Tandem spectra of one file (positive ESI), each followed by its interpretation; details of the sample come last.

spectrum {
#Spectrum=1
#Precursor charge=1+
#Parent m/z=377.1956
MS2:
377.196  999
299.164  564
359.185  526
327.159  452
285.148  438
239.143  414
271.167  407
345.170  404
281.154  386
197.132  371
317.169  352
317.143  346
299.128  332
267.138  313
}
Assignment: C21H29O6+; most likely C21H28O6 as [M+H]+. No structure assigned. (p = 0.84). RT 8.7 min.
Peak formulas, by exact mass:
  377.196 precursor
  359.185 C21H27O5+ (H2O lost)
  345.170 C20H25O5+ (CH4O lost)
  327.159 C20H23O4+ (CH6O2 lost)
  299.164 C19H23O3+ (C2H6O3 lost)
  299.128 C18H19O4+ (C3H10O2 lost)
  285.148 C18H21O3+ (C3H8O3 lost)
  281.154 C19H21O2+ (C2H8O4 lost)
  267.138 C18H19O2+
  239.143 C17H19O+
  197.132 C15H17+

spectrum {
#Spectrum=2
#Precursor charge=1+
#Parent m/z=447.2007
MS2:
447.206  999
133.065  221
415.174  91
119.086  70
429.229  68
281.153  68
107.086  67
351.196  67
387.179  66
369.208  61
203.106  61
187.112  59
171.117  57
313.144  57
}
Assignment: Mass differences fit CH4O to 415.174, C2H4O2 to 387.179. Fragments with one fitting formula: 171.117 C13H15+, 119.086 C9H11+, 107.086 C8H11+. RT 8.7 min.

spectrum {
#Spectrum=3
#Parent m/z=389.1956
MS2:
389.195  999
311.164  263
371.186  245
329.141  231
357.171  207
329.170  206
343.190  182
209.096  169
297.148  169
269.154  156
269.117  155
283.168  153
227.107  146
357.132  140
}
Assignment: C22H29O6+; most likely C22H28O6 as [M+H]+. No structure assigned. (p = 0.71). RT 8.8 min.
Candidates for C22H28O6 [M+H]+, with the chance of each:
  Quassin, COC1=CC(C)C2CC3OC(=O)CC4C(C)=C(OC)C(=O)C(C2(C)C1=O)C34C (35%)
  not listed (65%)
Peak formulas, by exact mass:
  389.195 precursor
  371.186 C22H27O5+ (H2O lost)
  357.171 C21H25O5+ (CH4O lost)
  343.190 C21H27O4+ (CH2O2 lost)
  311.164 C20H23O3+ (C2H6O3 lost)
  297.148 C19H21O3+ (C3H8O3 lost)
  283.168 C19H23O2+
  269.154 C18H21O2+
  269.117 C17H17O3+
  227.107 C15H15O2+
  209.096 C15H13O+

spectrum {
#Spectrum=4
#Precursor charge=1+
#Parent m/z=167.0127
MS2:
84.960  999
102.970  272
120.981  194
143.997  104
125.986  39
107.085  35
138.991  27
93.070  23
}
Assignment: Reads as inorganic or metal-containing ion. (p = 0.80). RT 8.8 min.

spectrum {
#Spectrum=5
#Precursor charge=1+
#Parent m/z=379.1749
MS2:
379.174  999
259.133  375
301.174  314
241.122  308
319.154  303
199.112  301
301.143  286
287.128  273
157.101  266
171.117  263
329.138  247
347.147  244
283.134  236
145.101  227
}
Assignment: C20H27O7+; most likely C20H26O7 as [M+H]+. No structure assigned. (p = 0.71). RT 8.8 min.
Candidates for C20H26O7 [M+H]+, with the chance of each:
  COC(=O)CC1OC(=O)C=C2C3(C)CCCC(C)(C(C)=O)C3C(O)C3OC213 (14%)
  COC(=O)C=CC12OC1C(O)C1C(C)(C(C)=O)CCCC1(C)C2=CC(=O)O (12%)
  COC1C2OC(=O)C(C2C(C)C)C2C3OC3C3(CC(C(C)=O)C(=O)O3)C12C (in silico) (5%)
  not listed (69%)
Peak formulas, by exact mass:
  379.174 precursor
  329.138 C19H21O5+ (CH6O2 lost)
  319.154 C18H23O5+ (C2H4O2 lost)
  301.143 C18H21O4+ (C2H6O3 lost)
  287.128 C17H19O4+ (C3H8O3 lost)
  283.134 C18H19O3+ (C2H8O4 lost)
  259.133 C16H19O3+
  241.122 C16H17O2+
  199.112 C14H15O+
  171.117 C13H15+
  157.101 C12H13+
  145.101 C11H13+

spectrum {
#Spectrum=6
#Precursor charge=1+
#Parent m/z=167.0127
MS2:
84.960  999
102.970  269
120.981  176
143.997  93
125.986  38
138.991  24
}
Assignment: Reads as inorganic or metal-containing ion. (p = 0.80). RT 8.9 min.

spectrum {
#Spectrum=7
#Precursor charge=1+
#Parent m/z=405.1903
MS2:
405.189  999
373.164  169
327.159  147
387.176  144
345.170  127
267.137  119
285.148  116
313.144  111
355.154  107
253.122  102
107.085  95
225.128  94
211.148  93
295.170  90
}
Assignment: Ion formula C22H29O7+; adduct and structure open. A better scan would help confirm this. (p = 0.96). RT 8.9 min.
Peak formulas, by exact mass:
  405.189 precursor
  373.164 C21H25O6+ (CH4O lost)
  355.154 C21H23O5+ (CH6O2 lost)
  345.170 C20H25O5+ (C2H4O2 lost)
  327.159 C20H23O4+ (C2H6O3 lost)
  313.144 C19H21O4+ (C3H8O3 lost)
  295.170 C20H23O2+
  285.148 C18H21O3+
  267.137 C18H19O2+
  253.122 C17H17O2+
  225.128 C16H17O+
  211.148 C16H19+
  107.085 C8H11+

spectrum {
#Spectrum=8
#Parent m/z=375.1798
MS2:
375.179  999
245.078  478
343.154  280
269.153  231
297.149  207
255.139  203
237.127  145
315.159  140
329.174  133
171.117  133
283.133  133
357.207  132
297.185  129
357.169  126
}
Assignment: Ion formula C21H27O6+; adduct and structure open. (p = 0.94). RT 8.9 min.
Peak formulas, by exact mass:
  375.179 precursor
  357.169 C21H25O5+ (H2O lost)
  343.154 C20H23O5+ (CH4O lost)
  329.174 C20H25O4+ (CH2O2 lost)
  315.159 C19H23O4+ (C2H4O2 lost)
  297.185 C20H25O2+ (CH2O4 lost)
  297.149 C19H21O3+ (C2H6O3 lost)
  283.133 C18H19O3+ (C3H8O3 lost)
  269.153 C18H21O2+
  237.127 C17H17O+
  171.117 C13H15+

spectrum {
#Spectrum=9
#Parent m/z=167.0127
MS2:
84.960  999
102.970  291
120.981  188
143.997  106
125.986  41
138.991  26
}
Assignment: Reads as inorganic or metal-containing ion. (p = 0.80). RT 9.0 min.

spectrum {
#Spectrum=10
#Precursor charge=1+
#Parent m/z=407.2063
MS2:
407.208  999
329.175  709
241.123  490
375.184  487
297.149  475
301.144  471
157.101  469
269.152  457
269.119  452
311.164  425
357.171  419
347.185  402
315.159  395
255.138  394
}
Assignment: C22H31O7+; most likely C22H30O7 as [M+H]+. No structure assigned. (p = 0.88). RT 9.0 min.
Peak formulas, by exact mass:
  407.208 precursor
  347.185 C20H27O5+ (C2H4O2 lost)
  329.175 C20H25O4+ (C2H6O3 lost)
  315.159 C19H23O4+ (C3H8O3 lost)
  311.164 C20H23O3+ (C2H8O4 lost)
  301.144 C18H21O4+
  297.149 C19H21O3+
  255.138 C17H19O2+
  241.123 C16H17O2+
  157.101 C12H13+

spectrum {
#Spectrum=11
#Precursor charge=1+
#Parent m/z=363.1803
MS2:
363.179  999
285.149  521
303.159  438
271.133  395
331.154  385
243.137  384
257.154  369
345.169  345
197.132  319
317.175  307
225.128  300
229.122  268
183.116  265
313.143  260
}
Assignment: C20H27O6+; most likely C20H26O6 as [M+H]+. No structure assigned. (p = 0.89). RT 9.0 min.
Peak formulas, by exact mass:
  363.179 precursor
  345.169 C20H25O5+ (H2O lost)
  331.154 C19H23O5+ (CH4O lost)
  317.175 C19H25O4+ (CH2O2 lost)
  313.143 C19H21O4+ (CH6O2 lost)
  303.159 C18H23O4+ (C2H4O2 lost)
  285.149 C18H21O3+ (C2H6O3 lost)
  271.133 C17H19O3+ (C3H8O3 lost)
  257.154 C17H21O2+
  243.137 C16H19O2+
  229.122 C15H17O2+
  225.128 C16H17O+
  197.132 C15H17+
  183.116 C14H15+

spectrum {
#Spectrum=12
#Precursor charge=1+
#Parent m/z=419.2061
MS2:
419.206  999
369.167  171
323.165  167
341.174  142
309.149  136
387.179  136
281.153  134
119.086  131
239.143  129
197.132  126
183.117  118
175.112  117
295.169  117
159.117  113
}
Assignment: Ion formula C23H31O7+; adduct and structure open. (p = 0.96). RT 9.0 min.
Peak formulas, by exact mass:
  419.206 precursor
  387.179 C22H27O6+ (CH4O lost)
  341.174 C21H25O4+ (C2H6O3 lost)
  323.165 C21H23O3+ (C2H8O4 lost)
  309.149 C20H21O3+
  295.169 C20H23O2+
  281.153 C19H21O2+
  239.143 C17H19O+
  197.132 C15H17+
  183.117 C14H15+
  175.112 C12H15O+
  159.117 C12H15+
  119.086 C9H11+

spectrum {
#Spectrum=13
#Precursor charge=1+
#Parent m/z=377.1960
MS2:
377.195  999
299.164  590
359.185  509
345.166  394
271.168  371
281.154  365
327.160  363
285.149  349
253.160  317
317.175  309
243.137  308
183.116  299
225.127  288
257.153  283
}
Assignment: C21H29O6+; most likely C21H28O6 as [M+H]+. No structure assigned. (p = 0.85). RT 9.0 min.
Peak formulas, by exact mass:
  377.195 precursor
  359.185 C21H27O5+ (H2O lost)
  327.160 C20H23O4+ (CH6O2 lost)
  317.175 C19H25O4+ (C2H4O2 lost)
  299.164 C19H23O3+ (C2H6O3 lost)
  285.149 C18H21O3+ (C3H8O3 lost)
  281.154 C19H21O2+ (C2H8O4 lost)
  257.153 C17H21O2+
  243.137 C16H19O2+
  225.127 C16H17O+
  183.116 C14H15+

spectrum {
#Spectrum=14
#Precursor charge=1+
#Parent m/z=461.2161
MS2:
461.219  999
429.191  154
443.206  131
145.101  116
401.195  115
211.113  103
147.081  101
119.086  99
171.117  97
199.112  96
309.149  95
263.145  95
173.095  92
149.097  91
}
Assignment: Best ion formula, uncertain: C25H33O8+. (p = 0.86). RT 9.0 min.
Peak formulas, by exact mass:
  461.219 precursor
  443.206 C25H31O7+ (H2O lost)
  429.191 C24H29O7+ (CH4O lost)
  401.195 C23H29O6+ (C2H4O2 lost)
  309.149 C20H21O3+
  211.113 C15H15O+
  199.112 C14H15O+
  173.095 C12H13O+
  171.117 C13H15+
  149.097 C10H13O+
  147.081 C10H11O+
  145.101 C11H13+
  119.086 C9H11+

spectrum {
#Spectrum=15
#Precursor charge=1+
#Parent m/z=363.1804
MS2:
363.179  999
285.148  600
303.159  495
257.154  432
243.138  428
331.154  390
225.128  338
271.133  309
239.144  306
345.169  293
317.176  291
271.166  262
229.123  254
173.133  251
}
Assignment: C20H27O6+; most likely C20H26O6 as [M+H]+. No structure assigned. (p = 0.88). RT 9.1 min.
Peak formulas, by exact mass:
  363.179 precursor
  345.169 C20H25O5+ (H2O lost)
  331.154 C19H23O5+ (CH4O lost)
  303.159 C18H23O4+ (C2H4O2 lost)
  285.148 C18H21O3+ (C2H6O3 lost)
  271.133 C17H19O3+ (C3H8O3 lost)
  257.154 C17H21O2+
  243.138 C16H19O2+
  239.144 C17H19O+
  229.123 C15H17O2+
  225.128 C16H17O+
  173.133 C13H17+

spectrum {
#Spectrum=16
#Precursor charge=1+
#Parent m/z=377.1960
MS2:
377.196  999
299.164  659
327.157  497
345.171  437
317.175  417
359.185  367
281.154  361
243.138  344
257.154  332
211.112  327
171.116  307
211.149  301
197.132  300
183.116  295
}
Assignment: C21H29O6+; most likely C21H28O6 as [M+H]+. No structure assigned. (p = 0.89). RT 9.1 min.
Peak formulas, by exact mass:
  377.196 precursor
  359.185 C21H27O5+ (H2O lost)
  317.175 C19H25O4+ (C2H4O2 lost)
  299.164 C19H23O3+ (C2H6O3 lost)
  281.154 C19H21O2+ (C2H8O4 lost)
  257.154 C17H21O2+
  243.138 C16H19O2+
  211.149 C16H19+
  211.112 C15H15O+
  197.132 C15H17+
  183.116 C14H15+
  171.116 C13H15+

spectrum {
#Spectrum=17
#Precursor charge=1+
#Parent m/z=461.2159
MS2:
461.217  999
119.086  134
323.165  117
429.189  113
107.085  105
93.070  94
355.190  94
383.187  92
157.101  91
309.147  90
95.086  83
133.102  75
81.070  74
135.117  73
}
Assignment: Best ion formula, uncertain: C25H33O8+. A better scan would help confirm this. (p = 0.85). RT 9.1 min.
Peak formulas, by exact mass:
  461.217 precursor
  355.190 C22H27O4+
  323.165 C21H23O3+
  157.101 C12H13+
  135.117 C10H15+
  133.102 C10H13+
  119.086 C9H11+
  107.085 C8H11+
  95.086 C7H11+
  93.070 C7H9+
  81.070 C6H9+

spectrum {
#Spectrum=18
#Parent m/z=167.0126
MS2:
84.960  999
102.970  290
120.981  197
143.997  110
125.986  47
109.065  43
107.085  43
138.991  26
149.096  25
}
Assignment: Reads as inorganic or metal-containing ion. (p = 0.80). RT 9.2 min.

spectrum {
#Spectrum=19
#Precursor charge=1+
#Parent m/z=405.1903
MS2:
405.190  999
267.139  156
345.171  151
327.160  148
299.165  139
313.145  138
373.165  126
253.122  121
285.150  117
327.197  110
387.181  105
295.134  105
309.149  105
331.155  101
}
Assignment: C22H29O7+; most likely C22H28O7 as [M+H]+. No structure assigned. (p = 0.71). RT 9.2 min.
Peak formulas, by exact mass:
  405.190 precursor
  387.181 C22H27O6+ (H2O lost)
  373.165 C21H25O6+ (CH4O lost)
  331.155 C19H23O5+ (C3H6O2 lost)
  309.149 C20H21O3+ (C2H8O4 lost)
  299.165 C19H23O3+
  253.122 C17H17O2+

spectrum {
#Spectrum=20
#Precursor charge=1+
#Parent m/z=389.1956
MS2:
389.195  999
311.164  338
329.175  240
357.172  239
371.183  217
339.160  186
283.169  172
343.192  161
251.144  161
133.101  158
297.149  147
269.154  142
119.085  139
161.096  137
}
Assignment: Likely Quassin, COC1=CC(C)C2CC3OC(=O)CC4C(C)=C(OC)C(=O)C(C2(C)C1=O)C34C (C22H28O6, [M+H]+). (p = 0.78). RT 9.3 min.
Candidates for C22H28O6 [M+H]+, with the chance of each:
  Quassin, COC1=CC(C)C2CC3OC(=O)CC4C(C)=C(OC)C(=O)C(C2(C)C1=O)C34C (78%)
  COC1=CC(C)C2CC3OC(=O)C=C4C(C)C5OCOC5C(C43C)C2(C)C1=O (4%)
  not listed (18%)
Peak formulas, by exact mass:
  389.195 precursor
  339.160 C21H23O4+ (CH6O2 lost)
  329.175 C20H25O4+ (C2H4O2 lost)
  311.164 C20H23O3+ (C2H6O3 lost)
  297.149 C19H21O3+ (C3H8O3 lost)
  283.169 C19H23O2+
  269.154 C18H21O2+
  251.144 C18H19O+
  161.096 C11H13O+
  133.101 C10H13+
  119.085 C9H11+

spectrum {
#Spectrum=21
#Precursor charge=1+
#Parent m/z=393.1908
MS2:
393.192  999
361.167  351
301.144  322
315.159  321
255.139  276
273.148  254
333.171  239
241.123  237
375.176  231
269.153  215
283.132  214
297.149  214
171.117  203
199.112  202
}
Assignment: C21H29O7+; most likely C21H28O7 as [M+H]+. No structure assigned. (p = 0.83). RT 9.3 min.
Peak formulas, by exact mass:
  393.192 precursor
  315.159 C19H23O4+ (C2H6O3 lost)
  301.144 C18H21O4+ (C3H8O3 lost)
  297.149 C19H21O3+ (C2H8O4 lost)
  283.132 C18H19O3+
  273.148 C17H21O3+
  269.153 C18H21O2+
  255.139 C17H19O2+
  241.123 C16H17O2+
  199.112 C14H15O+
  171.117 C13H15+

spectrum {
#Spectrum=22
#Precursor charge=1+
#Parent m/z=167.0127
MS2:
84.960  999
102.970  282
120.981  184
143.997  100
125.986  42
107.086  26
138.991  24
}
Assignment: Reads as inorganic or metal-containing ion. (p = 0.80). RT 9.3 min.

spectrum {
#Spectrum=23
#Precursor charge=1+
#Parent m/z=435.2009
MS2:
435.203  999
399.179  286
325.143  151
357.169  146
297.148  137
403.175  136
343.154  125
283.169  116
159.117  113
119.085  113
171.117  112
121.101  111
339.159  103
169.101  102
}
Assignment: Ion formula C23H31O8+; adduct and structure open. (p = 0.96). RT 9.3 min.
Peak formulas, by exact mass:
  435.203 precursor
  403.175 C22H27O7+ (CH4O lost)
  357.169 C21H25O5+ (C2H6O3 lost)
  343.154 C20H23O5+ (C3H8O3 lost)
  339.159 C21H23O4+ (C2H8O4 lost)
  325.143 C20H21O4+
  297.148 C19H21O3+
  283.169 C19H23O2+
  171.117 C13H15+
  169.101 C13H13+
  159.117 C12H15+
  121.101 C9H13+
  119.085 C9H11+

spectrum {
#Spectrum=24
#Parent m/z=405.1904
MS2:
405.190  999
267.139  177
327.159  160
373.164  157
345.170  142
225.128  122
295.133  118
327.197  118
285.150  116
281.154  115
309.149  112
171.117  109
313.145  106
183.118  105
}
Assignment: Ion formula C22H29O7+; adduct and structure open. (p = 1.00). RT 9.3 min.
Peak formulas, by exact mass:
  405.190 precursor
  373.164 C21H25O6+ (CH4O lost)
  345.170 C20H25O5+ (C2H4O2 lost)
  327.159 C20H23O4+ (C2H6O3 lost)
  309.149 C20H21O3+ (C2H8O4 lost)
  295.133 C19H19O3+
  281.154 C19H21O2+
  225.128 C16H17O+
  183.118 C14H15+
  171.117 C13H15+

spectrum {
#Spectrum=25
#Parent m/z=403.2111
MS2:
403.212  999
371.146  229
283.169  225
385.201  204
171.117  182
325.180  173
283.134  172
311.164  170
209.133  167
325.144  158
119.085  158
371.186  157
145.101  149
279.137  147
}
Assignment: Ion formula C23H31O6+; adduct and structure open. (p = 0.98). RT 9.3 min.
Peak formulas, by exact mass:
  403.212 precursor
  385.201 C23H29O5+ (H2O lost)
  371.186 C22H27O5+ (CH4O lost)
  325.180 C21H25O3+ (C2H6O3 lost)
  325.144 C20H21O4+ (C3H10O2 lost)
  311.164 C20H23O3+ (C3H8O3 lost)
  283.169 C19H23O2+
  283.134 C18H19O3+
  209.133 C16H17+
  171.117 C13H15+
  145.101 C11H13+
  119.085 C9H11+

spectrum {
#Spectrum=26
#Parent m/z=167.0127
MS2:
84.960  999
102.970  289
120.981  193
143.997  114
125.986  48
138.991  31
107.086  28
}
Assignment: Reads as inorganic or metal-containing ion. (p = 0.80). RT 9.4 min.

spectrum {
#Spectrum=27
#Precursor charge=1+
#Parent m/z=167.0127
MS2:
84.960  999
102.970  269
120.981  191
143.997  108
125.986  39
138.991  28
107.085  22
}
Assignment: Reads as inorganic or metal-containing ion. (p = 0.80). RT 9.5 min.

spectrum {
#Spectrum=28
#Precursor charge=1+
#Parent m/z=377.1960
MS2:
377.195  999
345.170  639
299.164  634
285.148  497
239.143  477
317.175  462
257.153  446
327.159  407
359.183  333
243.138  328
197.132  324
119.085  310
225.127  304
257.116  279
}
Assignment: C21H29O6+; most likely C21H28O6 as [M+H]+. No structure assigned. (p = 0.90). RT 9.5 min.
Peak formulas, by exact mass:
  377.195 precursor
  345.170 C20H25O5+ (CH4O lost)
  327.159 C20H23O4+ (CH6O2 lost)
  317.175 C19H25O4+ (C2H4O2 lost)
  299.164 C19H23O3+ (C2H6O3 lost)
  285.148 C18H21O3+ (C3H8O3 lost)
  257.153 C17H21O2+
  243.138 C16H19O2+
  239.143 C17H19O+
  225.127 C16H17O+
  197.132 C15H17+
  119.085 C9H11+

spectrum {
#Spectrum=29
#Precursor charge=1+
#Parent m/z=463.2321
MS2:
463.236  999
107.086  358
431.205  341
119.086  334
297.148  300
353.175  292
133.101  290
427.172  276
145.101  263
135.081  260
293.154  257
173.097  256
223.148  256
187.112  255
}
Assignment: Best ion formula, uncertain: C25H35O8+. (p = 0.80). RT 9.6 min.
Peak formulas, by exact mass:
  463.236 precursor
  353.175 C22H25O4+
  297.148 C19H21O3+
  223.148 C17H19+
  187.112 C13H15O+
  173.097 C12H13O+
  145.101 C11H13+
  135.081 C9H11O+
  133.101 C10H13+
  119.086 C9H11+
  107.086 C8H11+

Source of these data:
Source given for the study: environmental samples
MS platform: Q Exactive
Preparation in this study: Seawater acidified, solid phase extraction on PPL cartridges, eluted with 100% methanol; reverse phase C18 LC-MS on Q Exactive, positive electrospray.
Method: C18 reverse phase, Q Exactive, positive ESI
Extract: solid phase extraction (PPL), methanol
Material: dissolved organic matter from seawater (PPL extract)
Title: Lab ETNP 2017 and 2018
